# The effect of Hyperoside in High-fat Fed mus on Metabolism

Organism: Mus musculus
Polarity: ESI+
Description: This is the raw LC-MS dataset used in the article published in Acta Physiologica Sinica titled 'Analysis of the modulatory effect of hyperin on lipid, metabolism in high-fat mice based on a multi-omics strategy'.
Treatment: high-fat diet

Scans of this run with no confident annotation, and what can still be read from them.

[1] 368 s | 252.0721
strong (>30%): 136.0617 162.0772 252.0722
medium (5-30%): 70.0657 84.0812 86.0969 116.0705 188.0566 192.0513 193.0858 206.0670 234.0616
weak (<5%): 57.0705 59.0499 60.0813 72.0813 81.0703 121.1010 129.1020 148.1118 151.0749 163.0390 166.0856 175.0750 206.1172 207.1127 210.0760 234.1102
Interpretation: Tentatively 2-(9H-purin-6-ylamino)butanedioic acid, O=C(O)CC(Nc1ncnc2[nH]cnc12)C(=O)O (C9H9N5O4, [M+H]+). Class: Carboxylic acids and derivatives. (p = 0.55).
Structure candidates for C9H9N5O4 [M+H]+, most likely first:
  2-(9H-purin-6-ylamino)butanedioic acid, O=C(O)CC(Nc1ncnc2[nH]cnc12)C(=O)O (0.55)
  none of these (0.45)
Peaks:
  252.0722: C9H10N5O4+ precursor
  234.0616: C9H8N5O3+ loss of H2O
  206.0670: C8H8N5O2+ loss of CH2O2
  192.0513: C7H6N5O2+ loss of C2H4O2
  188.0566: C8H6N5O+ loss of CH2O2 + H2O
  162.0772: C7H8N5+ loss of C2H2O4
  136.0617: C5H6N5+
  59.0499: C3H7O+

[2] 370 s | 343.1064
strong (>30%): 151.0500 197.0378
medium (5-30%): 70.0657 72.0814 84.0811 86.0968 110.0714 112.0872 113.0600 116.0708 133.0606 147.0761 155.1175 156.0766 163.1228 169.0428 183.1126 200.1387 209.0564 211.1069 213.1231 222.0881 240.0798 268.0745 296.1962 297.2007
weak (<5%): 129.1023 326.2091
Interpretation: Precursor loses C2H5NO2 to 268.0745. Small ions: 163.1228 C10H15N2+, 156.0766 C6H10N3O2+, 155.1175 C8H15N2O+, 147.0761 C5H11N2O3+, 116.0708 C5H10NO2+, 113.0600 C6H9O2+, 112.0872 C5H10N3+, 110.0714 C5H8N3+, 86.0968 C5H12N+, 84.0811 C5H10N+. Commonly read as 110.0714 (histidine immonium), 86.0968 (leucine or isoleucine immonium), 84.0811 (lysine or pipecolate immonium), though other structures fit. Formula candidates: C13H19N4O5S+ (81% of fragment height).

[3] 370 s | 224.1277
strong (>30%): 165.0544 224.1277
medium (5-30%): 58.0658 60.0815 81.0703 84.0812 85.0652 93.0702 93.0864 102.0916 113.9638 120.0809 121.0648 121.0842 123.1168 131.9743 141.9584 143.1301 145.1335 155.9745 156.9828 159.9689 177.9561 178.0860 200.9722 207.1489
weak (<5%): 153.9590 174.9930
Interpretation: Best ion formula, uncertain: C12H18NO3+. (p = 0.86).
Peaks:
  224.1277: C12H18NO3+ precursor
  178.0860: C10H12NO2+ loss of C2H6O
  165.0544: C9H9O3+ loss of C3H9N
  123.1168: C9H15+
  121.0648: C8H9O+
  120.0809: C8H10N+
  102.0916: C5H12NO+
  93.0702: C7H9+
  85.0652: C5H9O+
  84.0812: C5H10N+
  81.0703: C6H9+
  60.0815: C3H10N+
  58.0658: C3H8N+

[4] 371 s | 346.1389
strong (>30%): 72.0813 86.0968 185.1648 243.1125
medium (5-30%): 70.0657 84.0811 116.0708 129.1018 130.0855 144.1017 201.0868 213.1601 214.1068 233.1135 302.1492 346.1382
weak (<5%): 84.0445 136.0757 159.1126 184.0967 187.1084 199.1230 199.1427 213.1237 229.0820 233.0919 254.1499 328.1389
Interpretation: Small ions: 144.1017 C7H14NO2+, 129.1018 C6H13N2O+, 116.0708 C5H10NO2+, 86.0968 C5H12N+, 84.0811 C5H10N+. Commonly read as 86.0968 (leucine or isoleucine immonium), though other structures fit.

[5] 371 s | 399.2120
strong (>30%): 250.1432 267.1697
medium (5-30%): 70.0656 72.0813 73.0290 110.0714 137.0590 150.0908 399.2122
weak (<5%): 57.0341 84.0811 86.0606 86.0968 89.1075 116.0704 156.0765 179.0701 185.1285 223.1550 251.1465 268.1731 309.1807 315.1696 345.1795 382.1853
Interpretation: Precursor loses C5H8O4 to 267.1697. Formula candidates: C19H31N2O7+ (57% of fragment height). If C19H31N2O7+: assigned ions: 345.1795 C19H25N2O4+, 267.1697 C14H23N2O3+, 250.1432 C14H20NO3+, 150.0908 C9H12NO+, 137.0590 C8H9O2+, 116.0704 C5H10NO2+, 86.0606 C4H8NO+, 73.0290 C3H5O2+, 72.0813 C4H10N+, 70.0656 C4H8N+.

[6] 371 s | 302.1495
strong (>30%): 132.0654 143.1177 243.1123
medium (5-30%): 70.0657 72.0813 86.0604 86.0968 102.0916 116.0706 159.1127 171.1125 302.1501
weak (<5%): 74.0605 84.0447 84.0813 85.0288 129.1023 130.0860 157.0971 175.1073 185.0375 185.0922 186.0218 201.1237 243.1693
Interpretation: Formula candidates: C16H20N3O3+ (82% of fragment height). The first would be C16H19N3O3 as [M+H]+. If C16H20N3O3+: peaks explained: 243.1123 C14H15N2O2+, 175.1073 C7H15N2O3+, 171.1125 C8H15N2O2+, 159.1127 C7H15N2O2+, 143.1177 C7H15N2O+, 132.0654 C5H10NO3+, 116.0706 C5H10NO2+, 102.0916 C5H12NO+, 86.0968 C5H12N+, 86.0604 C4H8NO+, 84.0813 C5H10N+, 72.0813 C4H10N+, 70.0657 C4H8N+.

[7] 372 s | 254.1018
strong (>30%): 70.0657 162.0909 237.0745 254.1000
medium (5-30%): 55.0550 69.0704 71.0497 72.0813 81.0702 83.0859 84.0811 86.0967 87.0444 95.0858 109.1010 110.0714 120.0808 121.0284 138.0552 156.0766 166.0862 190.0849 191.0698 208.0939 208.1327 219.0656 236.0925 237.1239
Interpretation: Precursor loses H2O to 236.0925, H2O + NH3 to 219.0656. Small ions: 166.0862 C9H12NO2+, 138.0552 C7H8NO2+, 120.0808 C8H10N+, 110.0714 C5H8N3+, 109.1010 C8H13+, 95.0858 C7H11+, 87.0444 C4H7O2+, 86.0967 C5H12N+, 84.0811 C5H10N+, 83.0859 C6H11+, 81.0702 C6H9+. Commonly read as 120.0808 (phenylalanine immonium), 110.0714 (histidine immonium), 86.0967 (leucine or isoleucine immonium), though other structures fit.

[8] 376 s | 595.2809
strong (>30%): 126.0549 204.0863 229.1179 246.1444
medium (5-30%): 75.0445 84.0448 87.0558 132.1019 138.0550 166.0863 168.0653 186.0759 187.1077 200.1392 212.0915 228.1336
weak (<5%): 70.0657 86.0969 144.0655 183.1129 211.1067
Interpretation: Best ion formula, uncertain: C24H43N4O13+. (p = 0.87).
Peaks:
  246.1444: C10H20N3O4+
  229.1179: C10H17N2O4+
  228.1336: C10H18N3O3+
  212.0915: C10H14NO4+
  211.1067: C10H15N2O3+
  204.0863: C8H14NO5+
  200.1392: C9H18N3O2+
  187.1077: C8H15N2O3+
  186.0759: C8H12NO4+
  183.1129: C9H15N2O2+
  168.0653: C8H10NO3+
  166.0863: C9H12NO2+
  144.0655: C6H10NO3+
  138.0550: C7H8NO2+
  132.1019: C6H14NO2+
  126.0549: C6H8NO2+
  87.0558: C3H7N2O+
  84.0448: C4H6NO+
  75.0445: C3H7O2+

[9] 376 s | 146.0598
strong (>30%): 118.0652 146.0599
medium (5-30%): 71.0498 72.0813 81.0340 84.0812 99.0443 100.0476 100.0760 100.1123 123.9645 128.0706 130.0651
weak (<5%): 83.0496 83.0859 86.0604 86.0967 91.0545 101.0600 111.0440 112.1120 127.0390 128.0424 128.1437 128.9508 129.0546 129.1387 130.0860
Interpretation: Composition C9H8NO+; not identified further.

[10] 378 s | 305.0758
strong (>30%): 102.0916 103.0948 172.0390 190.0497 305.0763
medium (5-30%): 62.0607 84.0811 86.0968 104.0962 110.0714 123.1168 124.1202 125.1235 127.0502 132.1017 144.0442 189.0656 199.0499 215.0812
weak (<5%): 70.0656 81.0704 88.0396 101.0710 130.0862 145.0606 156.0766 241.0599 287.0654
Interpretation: Likely formula C14H12N2O6 ([M+H]+, ion C14H13N2O6+).

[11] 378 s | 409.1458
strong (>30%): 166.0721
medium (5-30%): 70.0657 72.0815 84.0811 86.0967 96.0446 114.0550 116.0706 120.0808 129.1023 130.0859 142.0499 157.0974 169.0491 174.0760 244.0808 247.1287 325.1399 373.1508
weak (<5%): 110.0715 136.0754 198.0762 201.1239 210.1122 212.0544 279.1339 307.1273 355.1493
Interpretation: Small ions: 174.0760 C7H12NO4+, 166.0721 C6H8N5O+, 157.0974 C7H13N2O2+, 142.0499 C6H8NO3+, 130.0859 C6H12NO2+, 129.1023 C6H13N2O+, 120.0808 C8H10N+, 116.0706 C5H10NO2+, 114.0550 C5H8NO2+, 96.0446 C5H6NO+, 86.0967 C5H12N+, 84.0811 C5H10N+. Formula candidates: C16H21N6O7+ (86% of fragment height).

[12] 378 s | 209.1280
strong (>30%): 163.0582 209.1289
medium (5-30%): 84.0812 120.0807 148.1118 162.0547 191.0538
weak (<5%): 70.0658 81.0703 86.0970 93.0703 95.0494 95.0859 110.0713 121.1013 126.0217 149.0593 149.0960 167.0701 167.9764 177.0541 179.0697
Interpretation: Best ion formula, uncertain: C11H17N2O2+. The call may need more than this one scan. Some main peaks are unassigned, so the spectrum may be mixed.

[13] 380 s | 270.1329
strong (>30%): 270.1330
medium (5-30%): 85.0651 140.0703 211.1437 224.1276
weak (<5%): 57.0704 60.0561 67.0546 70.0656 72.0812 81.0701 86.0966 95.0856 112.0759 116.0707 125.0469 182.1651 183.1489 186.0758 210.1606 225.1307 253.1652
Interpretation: Precursor loses CH2O2 to 224.1276. Small ions: 140.0703 C7H10NO2+, 86.0966 C5H12N+, 85.0651 C5H9O+, 70.0656 C4H8N+.

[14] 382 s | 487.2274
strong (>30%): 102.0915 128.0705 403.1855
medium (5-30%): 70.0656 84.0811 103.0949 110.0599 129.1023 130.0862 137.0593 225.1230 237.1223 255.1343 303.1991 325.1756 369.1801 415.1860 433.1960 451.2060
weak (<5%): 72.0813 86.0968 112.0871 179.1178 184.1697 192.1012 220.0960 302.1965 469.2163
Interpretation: Best ion formula, uncertain: C22H35N2O10+. (p = 0.55).
Peaks:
  451.2060: C22H31N2O8+ loss of 2 H2O
  433.1960: C22H29N2O7+ loss of 3 H2O
  415.1860: C22H27N2O6+ loss of H8O4
  403.1855: C21H27N2O6+ loss of CH8O4
  369.1801: C21H25N2O4+
  325.1756: C16H25N2O5+
  302.1965: C15H28NO5+
  255.1343: C12H19N2O4+
  237.1223: C12H17N2O3+
  225.1230: C11H17N2O3+
  220.0960: C12H14NO3+
  192.1012: C11H14NO2+
  184.1697: C11H22NO+
  179.1178: C10H15N2O+
  137.0593: C8H9O2+
  130.0862: C6H12NO2+
  129.1023: C6H13N2O+
  128.0705: C6H10NO2+
  110.0599: C6H8NO+
  102.0915: C5H12NO+
  86.0968: C5H12N+
  84.0811: C5H10N+
  70.0656: C4H8N+

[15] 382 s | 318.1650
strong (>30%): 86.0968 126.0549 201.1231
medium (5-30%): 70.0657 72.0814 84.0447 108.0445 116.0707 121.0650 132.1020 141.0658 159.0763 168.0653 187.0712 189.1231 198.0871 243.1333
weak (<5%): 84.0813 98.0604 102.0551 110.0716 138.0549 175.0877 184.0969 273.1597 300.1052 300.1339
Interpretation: Likely formula C13H23N3O6 ([M+H]+, ion C13H24N3O6+). (p = 0.79).
Structure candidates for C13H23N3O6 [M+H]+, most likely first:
  Leu-Asp-Ala, CC(C)CC(N)C(=O)NC(CC(=O)O)C(=O)NC(C)C(=O)O (0.08)
  Leu-Glu-Gly, CC(C)CC(N)C(=O)NC(CCC(=O)O)C(=O)NCC(=O)O (0.07)
  Gly-Glu-Leu, CC(C)CC(NC(=O)C(CCC(=O)O)NC(=O)CN)C(=O)O (0.06)
  gamma-Glu-Leu-Gly, CC(C)CC(NC(=O)CCC(N)C(=O)O)C(=O)NCC(=O)O (0.06)
  Leu-Gly-Glu, CC(C)CC(N)C(=O)NCC(=O)NC(CCC(=O)O)C(=O)O (0.04)
  none of these (0.69)
Peaks:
  243.1333: C11H19N2O4+ loss of C2H5NO2
  201.1231: C9H17N2O3+
  198.0871: C8H12N3O3+
  189.1231: C8H17N2O3+
  187.0712: C7H11N2O4+
  168.0653: C8H10NO3+
  159.0763: C6H11N2O3+
  141.0658: C6H9N2O2+
  138.0549: C7H8NO2+
  132.1020: C6H14NO2+
  126.0549: C6H8NO2+
  121.0650: C8H9O+
  116.0707: C5H10NO2+
  110.0716: C5H8N3+
  108.0445: C6H6NO+
  102.0551: C4H8NO2+
  86.0968: C5H12N+
  84.0813: C5H10N+
  84.0447: C4H6NO+
  72.0814: C4H10N+
  70.0657: C4H8N+

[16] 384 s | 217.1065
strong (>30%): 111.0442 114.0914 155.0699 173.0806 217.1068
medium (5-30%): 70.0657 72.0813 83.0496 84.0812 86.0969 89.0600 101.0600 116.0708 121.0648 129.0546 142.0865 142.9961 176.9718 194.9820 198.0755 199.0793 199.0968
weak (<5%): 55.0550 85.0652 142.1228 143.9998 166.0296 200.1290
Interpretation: Small ions: 173.0806 C8H13O4+, 155.0699 C8H11O3+, 142.0865 C7H12NO2+, 129.0546 C6H9O3+, 114.0914 C6H12NO+, 111.0442 C6H7O2+, 101.0600 C5H9O2+, 89.0600 C4H9O2+, 84.0812 C5H10N+, 83.0496 C5H7O+. Commonly read as 89.0600 (polyethylene glycol unit), though other structures fit.

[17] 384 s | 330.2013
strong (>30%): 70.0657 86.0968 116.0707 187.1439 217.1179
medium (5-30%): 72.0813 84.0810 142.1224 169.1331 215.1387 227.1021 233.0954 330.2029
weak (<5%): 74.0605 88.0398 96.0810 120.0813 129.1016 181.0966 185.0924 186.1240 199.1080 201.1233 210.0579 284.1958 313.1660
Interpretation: [M+H]+ of C15H27N3O5; a weak lead is Ile-Thr-Pro, CCC(C)C(N)C(=O)NC(C(=O)N1CCCC1C(=O)O)C(C)O or something close to it. Class: Carboxylic acids and derivatives. (p = 0.52).
Structure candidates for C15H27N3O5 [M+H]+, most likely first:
  Ile-Thr-Pro, CCC(C)C(N)C(=O)NC(C(=O)N1CCCC1C(=O)O)C(C)O (0.25)
  Leu-Thr-Pro, CC(C)CC(N)C(=O)NC(C(=O)N1CCCC1C(=O)O)C(C)O (0.13)
  none of these (0.62)
Peaks:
  330.2029: C15H28N3O5+ precursor
  284.1958: C14H26N3O3+ loss of CH2O2
  227.1021: C10H15N2O4+
  217.1179: C9H17N2O4+
  215.1387: C10H19N2O3+
  199.1080: C9H15N2O3+
  187.1439: C9H19N2O2+
  181.0966: C9H13N2O2+
  169.1331: C9H17N2O+
  142.1224: C8H16NO+
  129.1016: C6H13N2O+
  116.0707: C5H10NO2+
  96.0810: C6H10N+
  86.0968: C5H12N+
  84.0810: C5H10N+
  72.0813: C4H10N+
  70.0657: C4H8N+

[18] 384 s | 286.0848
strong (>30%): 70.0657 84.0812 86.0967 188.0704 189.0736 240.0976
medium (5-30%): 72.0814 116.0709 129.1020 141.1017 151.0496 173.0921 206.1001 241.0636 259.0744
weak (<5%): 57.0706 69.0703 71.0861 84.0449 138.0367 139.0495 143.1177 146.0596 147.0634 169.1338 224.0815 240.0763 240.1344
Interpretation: Precursor loses HCN to 259.0744. Small ions: 173.0921 C7H13N2O3+, 151.0496 C7H7N2O2+, 141.1017 C7H13N2O+, 129.1020 C6H13N2O+, 116.0709 C5H10NO2+, 86.0967 C5H12N+, 84.0812 C5H10N+. Commonly read as 86.0967 (leucine or isoleucine immonium), 84.0812 (lysine or pipecolate immonium), though other structures fit.

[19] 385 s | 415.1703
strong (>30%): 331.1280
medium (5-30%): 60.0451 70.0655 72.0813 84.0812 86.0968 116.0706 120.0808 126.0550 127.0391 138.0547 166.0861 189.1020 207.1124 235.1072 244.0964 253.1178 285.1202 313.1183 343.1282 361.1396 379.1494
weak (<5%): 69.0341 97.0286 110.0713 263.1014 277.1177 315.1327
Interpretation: Precursor loses 3 H2O to 361.1396, C6H10O5 to 253.1178, C6H12O6 to 235.1072. Formula candidates: C18H27N2O9+ (88% of fragment height). If C18H27N2O9+: fragment formulas: 379.1494 C18H23N2O7+, 361.1396 C18H21N2O6+, 343.1282 C18H19N2O5+, 331.1280 C17H19N2O5+, 315.1327 C17H19N2O4+, 313.1183 C17H17N2O4+, 277.1177 C14H17N2O4+, 253.1178 C12H17N2O4+, 235.1072 C12H15N2O3+, 207.1124 C11H15N2O2+, 189.1020 C11H13N2O+, 166.0861 C9H12NO2+, 138.0547 C7H8NO2+, 127.0391 C6H7O3+, 126.0550 C6H8NO2+, 120.0808 C8H10N+, 116.0706 C5H10NO2+, 97.0286 C5H5O2+, 86.0968 C5H12N+, 84.0812 C5H10N+, 72.0813 C4H10N+, 70.0655 C4H8N+, 69.0341 C4H5O+, 60.0451 C2H6NO+.
